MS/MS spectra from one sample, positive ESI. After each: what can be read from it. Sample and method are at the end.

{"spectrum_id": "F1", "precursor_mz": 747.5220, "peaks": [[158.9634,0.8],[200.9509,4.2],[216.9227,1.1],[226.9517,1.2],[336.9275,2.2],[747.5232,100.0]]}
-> Ion formula probably C38H76NaO12+. This scan alone may not settle the call. Eluted at 8.8 min.

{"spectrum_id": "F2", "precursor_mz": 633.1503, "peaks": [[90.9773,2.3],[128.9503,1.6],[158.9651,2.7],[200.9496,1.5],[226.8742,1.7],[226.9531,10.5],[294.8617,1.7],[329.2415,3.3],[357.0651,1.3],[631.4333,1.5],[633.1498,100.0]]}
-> Ion formula probably C33H31Cl2N4O3S+. This scan alone may not settle the call. Confidence 0.54. Eluted at 8.9 min.
Peak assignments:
128.9503 C2H3Cl2O2+
158.9651 C4H2ClN3S+•
200.9496 C8H3Cl2O2+
633.1498 precursor
Ranked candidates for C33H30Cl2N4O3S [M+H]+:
6% Cc1cc(C)c(C2C(C#N)=C(N)N(c3ccc(Cl)c([N+](=O)[O-])c3)C3=C2C(=O)CC(C)(C)C3)cc1CSc1ccc(Cl)cc1
3% Cc1cc(CSc2ccc(Cl)cc2)c(C)c(C2C(C#N)=C(N)N(c3cc([N+](=O)[O-])ccc3Cl)C3=C2C(=O)CC(C)(C)C3)c1
3% Cc1cc(C)c(C2C(C#N)=C(N)N(c3cc([N+](=O)[O-])ccc3Cl)C3=C2C(=O)CC(C)(C)C3)cc1CSc1ccc(Cl)cc1
88% something else

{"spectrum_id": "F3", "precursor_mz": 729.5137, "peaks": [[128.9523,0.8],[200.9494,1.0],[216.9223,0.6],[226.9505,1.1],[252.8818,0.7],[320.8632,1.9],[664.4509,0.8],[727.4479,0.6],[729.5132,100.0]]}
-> Ion formula probably C38H74NaO11+. Another ion of the same compound would help confirm this. Eluted at 8.9 min.

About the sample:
Source given for the study: Marine Sediment
Acquired on: impact
Method: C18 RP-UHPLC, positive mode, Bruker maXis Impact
Material: marine reef sediment
Extract: 50% methanol
Project: SEED Sediment Samples Dec 2018
